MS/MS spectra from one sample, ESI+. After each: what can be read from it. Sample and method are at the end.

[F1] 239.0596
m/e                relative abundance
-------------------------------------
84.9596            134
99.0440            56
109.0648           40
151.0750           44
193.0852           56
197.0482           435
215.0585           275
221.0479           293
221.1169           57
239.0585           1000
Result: Probably not a sample metabolite as such: calcium adduct ion, CaC10H15O4+. RT 84 s.

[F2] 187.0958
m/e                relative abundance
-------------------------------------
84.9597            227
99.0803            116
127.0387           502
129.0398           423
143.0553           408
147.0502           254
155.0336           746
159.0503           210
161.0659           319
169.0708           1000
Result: The ion is C9H15O4+. This scan alone may not settle the call. RT 85 s.

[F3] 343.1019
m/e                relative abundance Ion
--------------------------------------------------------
81.0335            124                C5H5O+
85.0284            57                 C4H5O2+
95.0491            35
109.0285           54                 C6H5O2+
123.0437           27
140.0466           77
155.0698           53                 C8H11O3+
181.0493           1000               C9H9O4+
199.0606           39
325.0916           105                C15H17O8+
Result: [M+H-H2O]+ of C15H20O10; a weak lead is COc1cc(C(=O)OCC2OC(O)C(O)C(O)C2O)cc(OC)c1O or something close to it. Class: Tannins. RT 85 s.
Candidates for C15H20O10 [M+H-H2O]+, with the chance of each: COc1cc(C(=O)OCC2OC(O)C(O)C(O)C2O)cc(OC)c1O: 59% | Benzoic acid + 1O, 2MeO, O-Hex, COc1cc(C(=O)OC2OC(CO)C(O)C(O)C2O)cc(OC)c1O: 5% | something else: 36%

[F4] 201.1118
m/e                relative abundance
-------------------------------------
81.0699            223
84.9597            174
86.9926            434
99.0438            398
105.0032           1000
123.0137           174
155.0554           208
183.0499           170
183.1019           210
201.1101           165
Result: The ion is C10H17O4+. This scan alone may not settle the call. Some main peaks are unassigned, so the spectrum may be mixed. RT 89 s.

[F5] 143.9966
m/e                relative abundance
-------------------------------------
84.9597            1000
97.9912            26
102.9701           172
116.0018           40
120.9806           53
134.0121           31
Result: Reads as inorganic or metal-containing ion. RT 91 s.

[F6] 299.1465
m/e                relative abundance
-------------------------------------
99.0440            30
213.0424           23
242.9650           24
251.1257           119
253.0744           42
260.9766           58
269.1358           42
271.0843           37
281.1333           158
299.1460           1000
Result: Tentative composition C13H24NaO6+. This scan alone may not settle the call. RT 92 s.

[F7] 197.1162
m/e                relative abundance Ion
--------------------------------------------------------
95.0491            458                C6H7O+
109.0648           613                C7H9O+
123.0803           413                C8H11O+
137.0596           1000               C8H9O2+
137.0958           660                C9H13O+
151.0389           948
151.1119           394                C10H15O+
161.0960           347                C11H13O+
179.0700           500
179.1062           752                C11H15O2+
Result: The ion is C11H17O3+. This scan alone may not settle the call. RT 95 s.

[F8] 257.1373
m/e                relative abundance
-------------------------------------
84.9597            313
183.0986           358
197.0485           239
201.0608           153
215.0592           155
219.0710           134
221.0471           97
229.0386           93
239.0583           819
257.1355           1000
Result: Not annotated. RT 98 s.

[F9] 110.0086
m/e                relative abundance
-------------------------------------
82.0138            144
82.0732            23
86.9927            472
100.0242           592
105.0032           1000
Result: Probably not a sample metabolite as such: magnesium adduct ion, MgC3H4NO2+. RT 100 s.

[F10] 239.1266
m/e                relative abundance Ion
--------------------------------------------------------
84.9597            156
99.0441            233                C5H7O2+
135.0803           124                C9H11O+
161.0961           170                C11H13O+
179.1060           131                C11H15O2+
193.1223           133                C12H17O2+
197.0485           156
221.0485           163
221.1173           333                C13H17O3+
239.1260           1000               C13H19O4+ precursor
Result: Tentative composition C13H19O4+. RT 105 s.

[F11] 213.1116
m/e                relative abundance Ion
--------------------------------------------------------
107.0490           585                C7H7O+
135.0440           227                C8H7O2+
135.0801           129                C9H11O+
140.0466           1000               C7H8O3+•
153.0909           808                C9H13O2+
155.0701           763                C8H11O3+
163.0387           686
167.0701           290                C9H11O3+
195.1012           303                C11H15O3+
213.1107           320                C11H17O4+ precursor
Result: The ion is C11H17O4+. This scan alone may not settle the call. RT 106 s.

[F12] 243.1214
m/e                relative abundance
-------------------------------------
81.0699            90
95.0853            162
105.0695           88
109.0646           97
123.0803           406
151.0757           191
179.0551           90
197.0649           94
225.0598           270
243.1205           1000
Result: [M+Na]+ of C11H16N4O; best candidate, uncertain: Lidamidine, CNC(=N)NC(=O)Nc1c(C)cccc1C. RT 108 s.

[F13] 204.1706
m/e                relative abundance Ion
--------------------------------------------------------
84.0887            26
99.0803            67                 C6H11O+
112.0869           1000               C5H10N3+
144.1382           111                C8H18NO+
158.1288           184                C7H16N3O+
166.0367           21
199.0818           33
Result: Tentative composition C9H22N3O2+. RT 108 s.
Candidates for C9H21N3O2 [M+H]+, with the chance of each: 2-(4,4-diethoxybutyl)guanidine, CCOC(CCCN=C(N)N)OCC: 42% | something else: 58%

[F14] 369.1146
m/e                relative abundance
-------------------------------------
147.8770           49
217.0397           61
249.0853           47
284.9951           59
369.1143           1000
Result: Tentative composition C15H22NaO9+. This scan alone may not settle the call. RT 111 s.

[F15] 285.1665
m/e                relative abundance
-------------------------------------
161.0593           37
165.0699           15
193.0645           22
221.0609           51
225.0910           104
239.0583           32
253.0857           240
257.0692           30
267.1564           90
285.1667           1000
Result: Neutral losses: H2O to 267.1564. RT 111 s.

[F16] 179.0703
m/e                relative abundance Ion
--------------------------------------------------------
91.0541            129                C7H7+
105.0698           141                C8H9+
119.0490           452                C8H7O+
119.0853           166
133.1010           337
147.0438           1000               C9H7O2+
151.1114           159
161.0789           169
161.0959           137
179.0703           257                C10H11O3+ precursor
Result: [M+H]+ of C10H10O3; a weak lead is Methyl 4-hydroxycinnamate, COC(=O)C=Cc1ccc(O)cc1 or something close to it. RT 112 s.
Candidates for C10H10O3 [M+H]+, with the chance of each: Methyl 4-hydroxycinnamate, COC(=O)C=Cc1ccc(O)cc1: 34% | Coniferyl aldehyde, COc1cc(C=CC=O)ccc1O: 7% | something else: 59%

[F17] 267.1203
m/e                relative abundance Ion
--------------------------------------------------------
109.0646           60                 C7H9O+
111.0804           67                 C7H11O+
121.1011           48                 C9H13+
123.0803           70                 C8H11O+
125.0595           57                 C7H9O2+
191.1062           72                 C12H15O2+
209.1172           299                C12H17O3+
249.1104           53
249.1473           105
267.1203           1000               C12H20NaO5+ precursor
Result: Likely formula C12H20O5 ([M+Na]+, ion C12H20NaO5+). RT 113 s.

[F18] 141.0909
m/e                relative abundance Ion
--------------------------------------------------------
81.0700            351                C6H9+
95.0490            391                C6H7O+
95.0854            753                C7H11+
97.0647            1000               C6H9O+
100.0242           336
112.9666           730
117.9456           437
123.0802           317                C8H11O+
135.9562           343
141.0907           348                C8H13O2+ precursor
Result: Likely formula C8H12O2 ([M+H]+, ion C8H13O2+). RT 113 s.

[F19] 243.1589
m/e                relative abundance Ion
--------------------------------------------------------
81.0699            241                C6H9+
95.0490            124                C6H7O+
95.0853            349                C7H11+
105.0698           184                C8H9+
109.0648           283                C7H9O+
123.0802           1000               C8H11O+
149.0960           125                C10H13O+
151.0747           220
167.1064           136                C10H15O2+
207.1017           118
Result: Likely formula C13H22O4 ([M+H]+, ion C13H23O4+). RT 115 s.

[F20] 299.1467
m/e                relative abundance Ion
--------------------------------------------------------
95.0491            19                 C6H7O+
99.0439            37                 C5H7O2+
182.0573           20
197.0804           25                 C10H13O4+
243.0709           37
251.1240           69                 C12H20NaO4+
263.0906           26
281.1046           19
281.1349           169                C13H22NaO5+
299.1461           1000               C13H24NaO6+ precursor
Result: Likely formula C13H24O6 ([M+Na]+, ion C13H24NaO6+). This scan alone may not settle the call. RT 117 s.

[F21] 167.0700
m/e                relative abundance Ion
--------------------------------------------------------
79.0544            51                 C6H7+
81.0700            37                 C6H9+
93.0698            51                 C7H9+
107.0854           187
109.0647           114                C7H9O+
121.0645           36                 C8H9O+
121.1011           75
123.0438           79                 C7H7O2+
149.0959           106
167.0700           1000               C9H11O3+ precursor
Result: Likely formula C9H10O3 ([M+H]+, ion C9H11O3+). RT 119 s.

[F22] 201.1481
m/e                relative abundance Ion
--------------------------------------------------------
81.0699            1000               C6H9+
95.0490            124                C6H7O+
95.0853            105                C7H11+
97.0647            111                C6H9O+
99.0440            73                 C5H7O2+
99.0802            236                C6H11O+
127.0754           140                C7H11O2+
141.0546           85
155.1068           88                 C9H15O2+
156.1381           397
Result: Likely formula C11H20O3 ([M+H]+, ion C11H21O3+). RT 121 s.

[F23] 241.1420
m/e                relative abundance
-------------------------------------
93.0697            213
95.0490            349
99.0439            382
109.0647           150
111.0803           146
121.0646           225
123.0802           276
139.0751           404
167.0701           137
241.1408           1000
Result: Fragments with one fitting formula: 123.0802 C8H11O+, 121.0646 C8H9O+, 111.0803 C7H11O+, 109.0647 C7H9O+, 99.0439 C5H7O2+, 95.0490 C6H7O+, 93.0697 C7H9+. RT 123 s.

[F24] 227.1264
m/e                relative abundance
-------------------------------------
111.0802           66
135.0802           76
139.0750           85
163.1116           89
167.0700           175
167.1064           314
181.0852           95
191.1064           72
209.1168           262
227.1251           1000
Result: Neutral losses: H2O to 209.1168, C2H6O to 181.0852, C2H4O2 to 167.1064, CH2O2 + H2O to 163.1116. Fragments with one fitting formula: 163.1116 C11H15O+, 135.0802 C9H11O+, 111.0802 C7H11O+. RT 123 s.

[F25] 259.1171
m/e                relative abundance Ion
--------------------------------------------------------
93.0697            289                C7H9+
98.9751            163
111.0803           245                C7H11O+
121.0646           276                C8H9O+
139.0751           1000               C8H11O2+
153.0544           97                 C8H9O3+
156.1381           966
167.0700           387                C9H11O3+
185.0805           121                C9H13O4+
259.1170           220                C12H19O6+ precursor
Result: Tentative composition C12H19O6+. RT 123 s.

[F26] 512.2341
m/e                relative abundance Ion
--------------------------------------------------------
78.9026            28
87.0438            54                 C4H7O2+
89.0596            1000               C4H9O2+
133.0857           597                C6H13O3+
177.1115           219                C8H17O4+
277.2014           30
415.2531           792                C18H39O10+
432.2811           167
Result: [M+NH4]+ of C18H38O13S, probably O=S(=O)(O)OCCOCCOCCOCCOCCOCCOCCOCCOCCO. Class: Organic sulfuric acids and derivatives. RT 126 s.
Candidates for C18H38O13S [M+NH4]+, with the chance of each: O=S(=O)(O)OCCOCCOCCOCCOCCOCCOCCOCCOCCO: 72% | something else: 28%

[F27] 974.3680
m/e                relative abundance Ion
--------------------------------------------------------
97.0284            77                 C5H5O2+
115.0389           54                 C5H7O3+
153.0542           160                C8H9O3+
185.0806           1000               C9H13O4+
194.0573           99
197.0803           99                 C10H13O4+
209.0805           220                C11H13O4+
227.0915           110                C11H15O5+
263.0915           70                 C14H15O5+
281.1016           117                C14H17O6+
Result: Tentative composition C40H64NO26+. RT 129 s.

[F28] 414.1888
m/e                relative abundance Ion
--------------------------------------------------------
83.0856            20
86.0964            198                C5H12N+
104.1068           752                C5H14NO+
124.9996           94                 C2H6O4P+
157.0857           23
175.0965           21
184.0730           1000               C5H15NO4P+
231.1218           39
396.1756           55
414.1871           187                C16H33NO9P+ precursor
Result: Tentatively the lipid LPC 8:1;O2 (C16H32NO9P, [M+H]+). RT 130 s.

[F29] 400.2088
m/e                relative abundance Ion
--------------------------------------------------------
86.0964            202                C5H12N+
97.1011            25
104.1068           804                C5H14NO+
124.9996           88                 C2H6O4P+
184.0730           1000               C5H15NO4P+
217.1435           53                 C11H21O4+
382.1986           77                 C16H33NO7P+
400.2083           234                C16H35NO8P+ precursor
Result: Tentatively the lipid LPC 8:0;O (C16H34NO8P, [M+H]+). RT 131 s.

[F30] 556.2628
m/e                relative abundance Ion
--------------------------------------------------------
87.0440            68                 C4H7O2+
89.0596            1000               C4H9O2+
133.0857           592                C6H13O3+
177.1124           163                C8H17O4+
221.1376           36
313.1068           44
459.2179           38
459.2794           498                C20H43O11+
476.3050           166
538.1601           30
Result: [M+NH4]+ of C20H42O14S; best candidate, uncertain: O=S(=O)(O)OCCOCCOCCOCCOCCOCCOCCOCCOCCOCCO. Class: Organic sulfuric acids and derivatives. RT 138 s.
Candidates for C20H42O14S [M+NH4]+, with the chance of each: O=S(=O)(O)OCCOCCOCCOCCOCCOCCOCCOCCOCCOCCO: 64% | something else: 36%

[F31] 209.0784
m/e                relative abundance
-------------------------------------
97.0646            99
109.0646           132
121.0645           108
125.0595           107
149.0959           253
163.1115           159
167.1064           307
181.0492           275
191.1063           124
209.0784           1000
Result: Fragments with one fitting formula: 125.0595 C7H9O2+, 109.0646 C7H9O+, 97.0646 C6H9O+. RT 139 s.

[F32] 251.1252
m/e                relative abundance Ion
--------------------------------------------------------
95.0490            157                C6H7O+
99.0438            125                C5H7O2+
109.0646           128                C7H9O+
123.0801           120                C8H11O+
135.0804           106                C9H11O+
173.0959           95                 C12H13O+
191.1068           134                C12H15O2+
193.0856           114
233.1163           150
251.1256           1000               C12H20NaO4+ precursor
Result: Likely formula C12H20O4 ([M+Na]+, ion C12H20NaO4+). This scan alone may not settle the call. RT 141 s.

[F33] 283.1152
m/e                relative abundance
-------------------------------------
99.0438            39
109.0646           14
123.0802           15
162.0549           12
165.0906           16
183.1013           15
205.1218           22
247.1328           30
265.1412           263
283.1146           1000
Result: The ion is C12H20NaO6+. This scan alone may not settle the call. RT 141 s.

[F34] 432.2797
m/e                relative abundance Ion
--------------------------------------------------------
87.0440            51                 C4H7O2+
89.0596            1000               C4H9O2+
133.0857           557                C6H13O3+
177.1118           140                C8H17O4+
221.1382           21
415.2531           162                C18H39O10+
Result: [M+NH4]+ of C18H38O10, probably Nonaethylene glycol, OCCOCCOCCOCCOCCOCCOCCOCCOCCO. Class: Organooxygen compounds. RT 142 s.
Candidates for C18H38O10 [M+NH4]+, with the chance of each: Nonaethylene glycol, OCCOCCOCCOCCOCCOCCOCCOCCOCCO: 88% | something else: 12%

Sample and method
Source given for the study: Homo sapiens
Mass spectrometer: Q Exactive
Study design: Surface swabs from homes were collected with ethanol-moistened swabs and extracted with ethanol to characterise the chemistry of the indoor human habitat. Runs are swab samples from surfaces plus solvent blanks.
Setting: house
Extract: ethanol
Material: surface swab
Data set: Homechem LCMS data
Keywords: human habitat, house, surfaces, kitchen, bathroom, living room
